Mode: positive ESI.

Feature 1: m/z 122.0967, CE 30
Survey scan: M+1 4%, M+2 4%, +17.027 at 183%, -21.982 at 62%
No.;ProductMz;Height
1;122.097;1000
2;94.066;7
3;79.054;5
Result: Ion C8H12N+, likely [M+H]+ of C8H11N; structure open. This scan alone may not settle the call. Estimated probability 0.81. It comes off at 557 s.
Peak formulas, by exact mass: 122.097 C8H12N+ precursor; 94.066 C6H8N+ (C2H4 lost); 79.054 C6H7+ (C2H5N lost)
Candidates for C8H11N [M+H]+, with the chance of each: 5-Ethyl-2-methylpyridine, CCc1ccc(C)nc1 (37%); 4-ethylaniline, CCc1ccc(N)cc1 (8%); CC=CC1=NCC=CC1 (in silico) (3%); not listed (52%)

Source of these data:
Sample origin: Homo sapiens
Instrument: Thermo Q Exactive Plus Orbitrap
Time: time point 16
Material: jejunum lumen supernatant
Method: HILIC, positive mode
Run details: factor: Time point 16
Dataset: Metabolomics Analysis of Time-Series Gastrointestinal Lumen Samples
